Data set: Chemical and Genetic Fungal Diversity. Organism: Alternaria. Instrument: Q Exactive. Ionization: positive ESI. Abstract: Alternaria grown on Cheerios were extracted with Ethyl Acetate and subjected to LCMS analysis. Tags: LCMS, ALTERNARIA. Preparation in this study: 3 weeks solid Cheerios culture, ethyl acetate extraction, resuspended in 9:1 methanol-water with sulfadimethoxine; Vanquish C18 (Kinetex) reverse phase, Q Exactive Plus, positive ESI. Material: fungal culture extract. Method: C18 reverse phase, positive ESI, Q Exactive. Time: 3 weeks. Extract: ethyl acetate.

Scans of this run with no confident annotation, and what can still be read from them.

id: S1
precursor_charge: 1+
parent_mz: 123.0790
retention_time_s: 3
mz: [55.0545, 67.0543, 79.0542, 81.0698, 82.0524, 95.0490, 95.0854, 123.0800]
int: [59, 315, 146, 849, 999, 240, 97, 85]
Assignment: The ion is C8H11O+.
Assigned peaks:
- 123.0800: precursor
- 95.0854: C7H11+
- 95.0490: C6H7O+
- 81.0698: C6H9+
- 79.0542: C6H7+
- 67.0543: C5H7+
- 55.0545: C4H7+

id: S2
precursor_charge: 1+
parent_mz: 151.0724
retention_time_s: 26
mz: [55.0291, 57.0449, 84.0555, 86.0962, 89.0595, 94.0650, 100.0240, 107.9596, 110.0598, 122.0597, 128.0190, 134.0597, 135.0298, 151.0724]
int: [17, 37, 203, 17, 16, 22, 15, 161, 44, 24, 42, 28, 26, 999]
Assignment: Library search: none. No confident formula. By mass alone: 122.0597 C7H8NO+, 110.0598 C6H8NO+, 94.0650 C6H8N+, 89.0595 C4H9O2+, 84.0555 C3H6N3+, 57.0449 C2H5N2+.

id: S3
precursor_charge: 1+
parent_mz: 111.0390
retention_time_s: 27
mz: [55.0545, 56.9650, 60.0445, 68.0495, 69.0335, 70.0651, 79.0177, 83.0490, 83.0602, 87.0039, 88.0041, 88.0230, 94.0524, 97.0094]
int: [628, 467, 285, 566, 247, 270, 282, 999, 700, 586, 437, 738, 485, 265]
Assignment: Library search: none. No confident formula. By mass alone: 60.0445 C2H6NO+.

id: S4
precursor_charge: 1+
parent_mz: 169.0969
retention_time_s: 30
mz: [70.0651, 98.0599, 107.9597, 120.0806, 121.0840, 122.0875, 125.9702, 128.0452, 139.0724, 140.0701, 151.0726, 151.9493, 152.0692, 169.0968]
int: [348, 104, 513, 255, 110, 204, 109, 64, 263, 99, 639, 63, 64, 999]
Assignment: C8H13N2O2+; most likely C8H12N2O2 as [M+H]+. No structure assigned.

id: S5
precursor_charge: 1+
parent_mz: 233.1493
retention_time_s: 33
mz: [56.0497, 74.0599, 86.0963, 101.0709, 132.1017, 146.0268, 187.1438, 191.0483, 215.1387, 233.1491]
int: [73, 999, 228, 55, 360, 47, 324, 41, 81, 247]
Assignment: C10H21N2O4+; most likely C10H20N2O4 as [M+H]+. No structure assigned. Class: Carboxylic acids and derivatives.
Assigned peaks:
- 233.1491: precursor
- 215.1387: C10H19N2O3+
- 187.1438: C9H19N2O2+
- 132.1017: C6H14NO2+
- 101.0709: C4H9N2O+
- 86.0963: C5H12N+
- 74.0599: C3H8NO+
- 56.0497: C3H6N+
Possible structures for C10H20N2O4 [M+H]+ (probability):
- Threonylleucine, CC(C)CC(NC(=O)C(N)C(C)O)C(=O)O (30%)
- Thr-Ile, CCC(C)C(NC(=O)C(N)C(C)O)C(=O)O (10%)
- not listed (60%)

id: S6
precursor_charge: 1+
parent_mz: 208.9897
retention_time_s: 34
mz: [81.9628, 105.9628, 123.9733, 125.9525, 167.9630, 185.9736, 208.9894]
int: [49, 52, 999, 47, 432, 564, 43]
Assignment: Likely inorganic or metal-containing ion.

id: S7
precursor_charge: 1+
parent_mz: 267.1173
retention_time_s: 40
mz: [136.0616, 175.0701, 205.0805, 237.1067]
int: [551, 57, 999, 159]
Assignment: C8H16N6NaO3+; most likely C8H16N6O3 as [M+Na]+. No structure assigned.
Assigned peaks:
- 237.1067: C7H14N6NaO2+
- 205.0805: C6H10N6NaO+
- 136.0616: C5H6N5+
Possible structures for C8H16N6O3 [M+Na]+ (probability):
- COCN(COC)c1nc(N)nc(NCO)n1 (47%)
- COCNc1nc(NCO)nc(NCOC)n1 (10%)
- COCNc1nc(N)nc(N(CO)COC)n1 (5%)
- not listed (38%)

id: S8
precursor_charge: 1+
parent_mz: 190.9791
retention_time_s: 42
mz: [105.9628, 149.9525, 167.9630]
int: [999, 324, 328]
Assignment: Likely inorganic or metal-containing ion.

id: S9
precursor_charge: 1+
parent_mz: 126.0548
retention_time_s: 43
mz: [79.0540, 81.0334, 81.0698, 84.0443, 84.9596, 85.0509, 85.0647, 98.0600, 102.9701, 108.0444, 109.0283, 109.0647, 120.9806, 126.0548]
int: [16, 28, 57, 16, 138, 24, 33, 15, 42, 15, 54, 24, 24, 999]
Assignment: The ion is C6H8NO2+.

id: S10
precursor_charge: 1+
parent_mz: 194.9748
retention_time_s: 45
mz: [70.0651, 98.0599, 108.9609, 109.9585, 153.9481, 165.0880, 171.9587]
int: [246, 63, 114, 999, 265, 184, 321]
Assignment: Likely inorganic or metal-containing ion.

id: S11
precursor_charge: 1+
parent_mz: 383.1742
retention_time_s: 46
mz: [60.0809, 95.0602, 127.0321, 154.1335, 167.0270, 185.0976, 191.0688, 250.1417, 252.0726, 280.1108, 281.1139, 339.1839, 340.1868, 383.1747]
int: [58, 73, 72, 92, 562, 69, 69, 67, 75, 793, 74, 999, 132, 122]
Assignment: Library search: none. Formula candidates: C17H27N4O4S+, score 0.15. Neutral losses: CO2 to 339.1839. By mass alone: 154.1335 C8H16N3+, 95.0602 C5H7N2+, 60.0809 C3H10N+.

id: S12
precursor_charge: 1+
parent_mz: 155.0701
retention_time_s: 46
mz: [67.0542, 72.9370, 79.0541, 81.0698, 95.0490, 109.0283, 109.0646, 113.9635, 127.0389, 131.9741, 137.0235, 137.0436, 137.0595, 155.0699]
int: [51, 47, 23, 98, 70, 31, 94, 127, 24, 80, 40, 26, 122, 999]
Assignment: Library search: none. No confident formula. Neutral losses: H2O to 137.0595, CH2O2 to 109.0646, C2H4O2 to 95.0490, C2H2O3 to 81.0698. By mass alone: 127.0389 C6H7O3+, 109.0646 C7H9O+, 109.0283 C6H5O2+, 95.0490 C6H7O+, 81.0698 C6H9+, 79.0541 C6H7+, 67.0542 C5H7+.

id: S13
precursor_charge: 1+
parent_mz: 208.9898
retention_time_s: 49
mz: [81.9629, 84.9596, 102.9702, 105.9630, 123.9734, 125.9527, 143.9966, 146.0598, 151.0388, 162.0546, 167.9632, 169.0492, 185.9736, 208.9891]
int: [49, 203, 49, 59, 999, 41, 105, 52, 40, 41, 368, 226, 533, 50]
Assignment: Probably not a sample metabolite as such: calcium adduct ion, CaC3H9N2O4S+.

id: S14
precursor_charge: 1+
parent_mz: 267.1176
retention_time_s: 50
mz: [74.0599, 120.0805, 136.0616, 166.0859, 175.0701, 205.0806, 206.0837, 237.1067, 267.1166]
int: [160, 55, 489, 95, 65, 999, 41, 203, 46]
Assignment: C8H16N6NaO3+; most likely C8H16N6O3 as [M+Na]+. No structure assigned.
Assigned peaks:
- 267.1166: precursor
- 237.1067: C7H14N6NaO2+
- 205.0806: C6H10N6NaO+
- 136.0616: C5H6N5+
- 74.0599: C3H8NO+
Possible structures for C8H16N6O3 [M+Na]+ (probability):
- COCN(COC)c1nc(N)nc(NCO)n1 (47%)
- COCNc1nc(NCO)nc(NCOC)n1 (10%)
- COCNc1nc(N)nc(N(CO)COC)n1 (5%)
- not listed (38%)

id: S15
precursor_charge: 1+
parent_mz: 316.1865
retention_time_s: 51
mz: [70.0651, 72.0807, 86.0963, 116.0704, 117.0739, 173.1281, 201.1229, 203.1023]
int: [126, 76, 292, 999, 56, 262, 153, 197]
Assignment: C14H26N3O5+; most likely C14H25N3O5 as [M+H]+. No structure assigned. Class: Carboxylic acids and derivatives.
Assigned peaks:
- 203.1023: C8H15N2O4+
- 201.1229: C9H17N2O3+
- 173.1281: C8H17N2O2+
- 116.0704: C5H10NO2+
- 86.0963: C5H12N+
- 72.0807: C4H10N+
- 70.0651: C4H8N+
Possible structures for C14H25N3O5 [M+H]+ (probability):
- Ser-Ile-Pro, CCC(C)C(NC(=O)C(N)CO)C(=O)N1CCCC1C(=O)O (22%)
- Ser-Leu-Pro, CC(C)CC(NC(=O)C(N)CO)C(=O)N1CCCC1C(=O)O (17%)
- not listed (61%)

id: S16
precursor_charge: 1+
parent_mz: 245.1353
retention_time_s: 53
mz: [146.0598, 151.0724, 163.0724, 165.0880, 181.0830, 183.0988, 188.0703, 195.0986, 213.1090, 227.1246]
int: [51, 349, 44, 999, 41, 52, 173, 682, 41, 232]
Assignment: Best ion formula, uncertain: C8H17N6O3+.
Assigned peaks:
- 227.1246: C8H15N6O2+
- 213.1090: C7H13N6O2+
- 195.0986: C7H11N6O+
- 183.0988: C6H11N6O+
- 181.0830: C6H9N6O+
- 165.0880: C6H9N6+
- 163.0724: C6H7N6+
Possible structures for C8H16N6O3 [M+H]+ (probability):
- COCNc1nc(NCO)nc(NCOC)n1 (30%)
- COCN(COC)c1nc(N)nc(NCO)n1 (18%)
- not listed (52%)

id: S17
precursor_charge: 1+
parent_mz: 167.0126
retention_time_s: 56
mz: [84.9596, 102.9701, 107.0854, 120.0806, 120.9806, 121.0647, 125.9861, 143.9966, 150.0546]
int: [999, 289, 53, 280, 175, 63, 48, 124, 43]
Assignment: Probably not a sample metabolite as such: calcium adduct ion, CaC5H7N2O2+. This scan alone may not settle the call.

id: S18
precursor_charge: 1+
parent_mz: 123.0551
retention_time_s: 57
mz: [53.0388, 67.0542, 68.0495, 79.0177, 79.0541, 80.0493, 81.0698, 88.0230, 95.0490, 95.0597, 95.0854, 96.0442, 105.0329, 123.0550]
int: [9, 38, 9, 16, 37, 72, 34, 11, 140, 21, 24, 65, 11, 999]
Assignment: The ion is C6H7N2O+.

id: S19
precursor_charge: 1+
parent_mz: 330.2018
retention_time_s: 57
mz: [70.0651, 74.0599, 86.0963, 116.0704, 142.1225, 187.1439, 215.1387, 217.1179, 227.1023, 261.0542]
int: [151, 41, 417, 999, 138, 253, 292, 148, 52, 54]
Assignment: Tentatively Ile-Thr-Pro, CCC(C)C(N)C(=O)NC(C(=O)N1CCCC1C(=O)O)C(C)O or a related isomer (C15H27N3O5, [M+H]+). Class: Carboxylic acids and derivatives.
Assigned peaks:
- 227.1023: C10H15N2O4+
- 217.1179: C9H17N2O4+
- 215.1387: C10H19N2O3+
- 187.1439: C9H19N2O2+
- 142.1225: C8H16NO+
- 116.0704: C5H10NO2+
- 86.0963: C5H12N+
- 74.0599: C3H8NO+
- 70.0651: C4H8N+
Possible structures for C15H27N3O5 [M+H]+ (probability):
- Ile-Thr-Pro, CCC(C)C(N)C(=O)NC(C(=O)N1CCCC1C(=O)O)C(C)O (25%)
- Leu-Thr-Pro, CC(C)CC(N)C(=O)NC(C(=O)N1CCCC1C(=O)O)C(C)O (13%)
- not listed (62%)

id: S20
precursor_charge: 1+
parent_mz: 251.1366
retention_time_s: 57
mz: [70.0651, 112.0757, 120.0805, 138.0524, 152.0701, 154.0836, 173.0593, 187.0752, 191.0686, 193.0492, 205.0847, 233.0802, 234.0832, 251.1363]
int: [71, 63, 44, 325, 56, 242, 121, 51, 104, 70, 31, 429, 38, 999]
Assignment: C11H20N2NaO3+; most likely C11H20N2O3 as [M+Na]+. No structure assigned. Class: Carboxylic acids and derivatives. This ion alone may not settle the call.
Assigned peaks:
- 251.1363: precursor
- 154.0836: C6H13NNaO2+
- 152.0701: C8H10NO2+
- 138.0524: C5H9NNaO2+
- 120.0805: C8H10N+
- 112.0757: C6H10NO+
- 70.0651: C4H8N+

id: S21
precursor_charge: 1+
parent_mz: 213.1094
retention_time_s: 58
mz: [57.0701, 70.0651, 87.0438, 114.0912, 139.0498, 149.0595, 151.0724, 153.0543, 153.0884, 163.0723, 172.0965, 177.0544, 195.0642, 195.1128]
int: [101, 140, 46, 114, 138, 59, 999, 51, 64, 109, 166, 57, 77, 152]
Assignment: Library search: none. Formula candidates: C7H13N6O2+, score 0.53. The first would be C7H12N6O2 as [M+H]+. Under C7H13N6O2+: peaks explained: 163.0723 C6H7N6+, 70.0651 C4H8N+.

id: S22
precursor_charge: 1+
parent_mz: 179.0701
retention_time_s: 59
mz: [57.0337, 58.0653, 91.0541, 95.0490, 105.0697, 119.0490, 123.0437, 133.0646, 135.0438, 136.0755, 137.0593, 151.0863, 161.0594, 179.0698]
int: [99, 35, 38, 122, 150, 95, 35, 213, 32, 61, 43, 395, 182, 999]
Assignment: C10H11O3+; most likely C10H10O3 as [M+H]+. No structure assigned.
Assigned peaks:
- 179.0698: precursor
- 161.0594: C10H9O2+
- 137.0593: C8H9O2+
- 135.0438: C8H7O2+
- 133.0646: C9H9O+
- 123.0437: C7H7O2+
- 119.0490: C8H7O+
- 105.0697: C8H9+
- 95.0490: C6H7O+
- 91.0541: C7H7+
- 57.0337: C3H5O+
Possible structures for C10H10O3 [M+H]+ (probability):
- Trichopyranone A, CCC(=O)C=Cc1cccc(=O)o1 (5%)
- 4-(2,5-dihydroxyphenyl)but-3-en-2-one, CC(=O)C=Cc1cc(O)ccc1O (4%)
- 4-(2,3-dihydroxyphenyl)but-3-en-2-one, CC(=O)C=Cc1cccc(O)c1O (3%)
- not listed (88%)

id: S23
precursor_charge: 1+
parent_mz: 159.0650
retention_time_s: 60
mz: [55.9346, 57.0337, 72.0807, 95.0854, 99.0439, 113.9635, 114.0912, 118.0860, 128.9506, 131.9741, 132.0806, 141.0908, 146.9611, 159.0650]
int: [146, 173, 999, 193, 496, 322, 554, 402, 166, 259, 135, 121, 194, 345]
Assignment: C7H11O4+; most likely C7H10O4 as [M+H]+. No structure assigned. Some main peaks are unassigned, so the spectrum may be mixed.

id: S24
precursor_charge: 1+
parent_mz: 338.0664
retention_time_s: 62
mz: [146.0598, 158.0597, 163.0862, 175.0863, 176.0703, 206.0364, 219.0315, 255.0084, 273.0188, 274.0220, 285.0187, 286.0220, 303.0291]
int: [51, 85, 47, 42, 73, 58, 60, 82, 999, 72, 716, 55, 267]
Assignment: C12H18Cl2N3O4+; most likely C12H14Cl2N2O4 as [M+NH4]+. No structure assigned. Class: Benzene and substituted derivatives.
Assigned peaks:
- 303.0291: C12H13Cl2N2O3+
- 285.0187: C12H11Cl2N2O2+
- 273.0188: C11H11Cl2N2O2+
- 255.0084: C11H9Cl2N2O+
- 219.0315: C11H8ClN2O+
- 206.0364: C11H9ClNO+
- 176.0703: C10H10NO2+
- 175.0863: C10H11N2O+
- 163.0862: C9H11N2O+
- 158.0597: C10H8NO+
- 146.0598: C9H8NO+
Possible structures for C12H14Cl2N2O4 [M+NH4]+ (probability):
- NC(=O)c1ccc(C(O)C(CO)NC(=O)C(Cl)Cl)cc1 (18%)
- O=CNc1ccc(C(O)C(CO)NC(=O)C(Cl)Cl)cc1 (in silico) (12%)
- not listed (70%)

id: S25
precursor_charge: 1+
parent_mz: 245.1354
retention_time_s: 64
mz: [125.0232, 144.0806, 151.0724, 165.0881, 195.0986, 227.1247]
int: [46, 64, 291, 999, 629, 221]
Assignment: Best ion formula, uncertain: C8H17N6O3+.
Assigned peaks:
- 227.1247: C8H15N6O2+
- 195.0986: C7H11N6O+
- 165.0881: C6H9N6+
Possible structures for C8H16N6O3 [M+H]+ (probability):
- COCNc1nc(NCO)nc(NCOC)n1 (30%)
- COCN(COC)c1nc(N)nc(NCO)n1 (18%)
- not listed (52%)

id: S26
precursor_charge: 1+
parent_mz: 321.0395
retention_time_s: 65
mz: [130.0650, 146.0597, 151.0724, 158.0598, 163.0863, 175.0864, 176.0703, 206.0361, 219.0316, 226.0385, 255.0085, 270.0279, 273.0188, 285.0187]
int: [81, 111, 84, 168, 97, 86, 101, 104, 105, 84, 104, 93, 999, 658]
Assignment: Tentatively NC(=O)c1ccc(C(O)C(CO)NC(=O)C(Cl)Cl)cc1 or a related isomer (C12H14Cl2N2O4, [M+H]+).
Assigned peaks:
- 285.0187: C12H11Cl2N2O2+
- 273.0188: C11H11Cl2N2O2+
- 255.0085: C11H9Cl2N2O+
- 219.0316: C11H8ClN2O+
- 206.0361: C11H9ClNO+
- 176.0703: C10H10NO2+
- 175.0864: C10H11N2O+
- 163.0863: C9H11N2O+
- 158.0598: C10H8NO+
- 146.0597: C9H8NO+
- 130.0650: C9H8N+
Possible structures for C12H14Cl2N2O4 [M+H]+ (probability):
- NC(=O)c1ccc(C(O)C(CO)NC(=O)C(Cl)Cl)cc1 (36%)
- O=CNc1ccc(C(O)C(CO)NC(=O)C(Cl)Cl)cc1 (in silico) (3%)
- not listed (61%)

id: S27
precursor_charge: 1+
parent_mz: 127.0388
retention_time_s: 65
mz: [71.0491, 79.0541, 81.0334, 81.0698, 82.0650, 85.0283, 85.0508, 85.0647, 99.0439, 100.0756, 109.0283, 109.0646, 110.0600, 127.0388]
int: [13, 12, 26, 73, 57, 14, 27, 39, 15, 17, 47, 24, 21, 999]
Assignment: The ion is C6H7O3+.

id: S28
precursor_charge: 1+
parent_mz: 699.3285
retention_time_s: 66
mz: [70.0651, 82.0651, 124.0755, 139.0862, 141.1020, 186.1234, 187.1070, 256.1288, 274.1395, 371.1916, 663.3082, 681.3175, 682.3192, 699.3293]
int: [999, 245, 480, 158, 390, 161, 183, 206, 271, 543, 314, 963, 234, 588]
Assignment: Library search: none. Formula candidates: C28H51N4O16+, score 0.32. Neutral losses: H2O to 681.3175, 2 H2O to 663.3082. By mass alone: 141.1020 C7H13N2O+, 139.0862 C7H11N2O+, 124.0755 C7H10NO+, 82.0651 C5H8N+, 70.0651 C4H8N+. Possible markers: 70.0651 (proline immonium).

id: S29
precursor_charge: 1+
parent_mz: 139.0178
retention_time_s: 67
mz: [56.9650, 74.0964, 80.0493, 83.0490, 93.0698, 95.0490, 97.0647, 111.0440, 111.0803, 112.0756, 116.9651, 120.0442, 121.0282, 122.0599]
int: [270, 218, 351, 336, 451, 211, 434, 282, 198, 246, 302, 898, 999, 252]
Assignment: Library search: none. No confident formula.
